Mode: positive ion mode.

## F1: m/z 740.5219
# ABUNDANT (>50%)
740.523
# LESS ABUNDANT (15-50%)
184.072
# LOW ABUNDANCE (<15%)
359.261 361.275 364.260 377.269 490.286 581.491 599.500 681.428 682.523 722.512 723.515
Tentative composition C41H75NO8P+. Retention 5.1 min.

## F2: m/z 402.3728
# ABUNDANT (>50%)
367.336 [C27H43+ loss of H2O + NH3] 385.347 [C27H45O+ loss of NH3]
# LESS ABUNDANT (15-50%)
402.377 [C27H48NO+ precursor]
# LOW ABUNDANCE (<15%)
123.118 135.117 [C10H15+] 179.180 [C13H23+] 203.174 205.195 [C15H25+] 215.181 255.211 257.226 [C19H29+] 271.247 285.257 [C21H33+] 293.187
Tentative composition C27H48NO+. Class: Steroids and steroid derivatives. (p = 0.84). Retention 5.2 min.

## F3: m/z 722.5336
# ABUNDANT (>50%)
664.525 [C36H75NO7P+ loss of C2H2O2]
# LESS ABUNDANT (15-50%)
184.072 359.257 [C23H35O3+] 537.490
# LOW ABUNDANCE (<15%)
364.260 [C18H39NO4P+] 581.491 [C32H70O6P+]
Tentative composition C38H77NO9P+. (p = 0.56). Retention 5.5 min.

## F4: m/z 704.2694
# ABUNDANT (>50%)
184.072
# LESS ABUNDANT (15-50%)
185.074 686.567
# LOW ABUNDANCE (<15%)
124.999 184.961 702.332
Tentative formulas, best first: C36H42ClF3N3O6+ (69% of fragment height). Top candidate: [M+H]+ of C36H41ClF3N3O6. Retention 5.8 min.

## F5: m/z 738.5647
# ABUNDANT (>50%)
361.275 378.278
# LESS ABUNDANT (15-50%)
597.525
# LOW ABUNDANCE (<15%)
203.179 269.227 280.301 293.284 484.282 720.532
Tentative formulas, best first: C46H76NO6+ (93% of fragment height). Retention 6.8 min.

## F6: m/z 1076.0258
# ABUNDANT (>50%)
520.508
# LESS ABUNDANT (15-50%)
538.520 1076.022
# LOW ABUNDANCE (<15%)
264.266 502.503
Ion formula C68H135N2O6+; adduct and structure open. Much of the strong signal is not assigned to this ion. Retention 6.9 min.

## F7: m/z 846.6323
# ABUNDANT (>50%)
846.634 [C48H90NNaO7P+ precursor]
# LOW ABUNDANCE (<15%)
184.073 641.588 661.609 663.567 705.579 787.558 [C45H81NaO7P+ loss of C3H9N] 788.612 843.932
C48H90NNaO7P+; most likely C48H90NO7P as [M+Na]+. No structure assigned. (p = 0.89). Retention 7.4 min.

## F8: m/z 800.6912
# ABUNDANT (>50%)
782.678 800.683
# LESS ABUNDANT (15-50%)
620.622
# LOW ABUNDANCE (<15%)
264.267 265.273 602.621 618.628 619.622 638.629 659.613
Tentative composition C47H92NO8+. What was isolated is the M+2 isotope of that ion. Retention 8.1 min.

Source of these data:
Organism: Mus musculus
Material: macrophages
Genotype: RAGE knockout
Method: QTOF positive mode
Treatment: BSA (control)
Title: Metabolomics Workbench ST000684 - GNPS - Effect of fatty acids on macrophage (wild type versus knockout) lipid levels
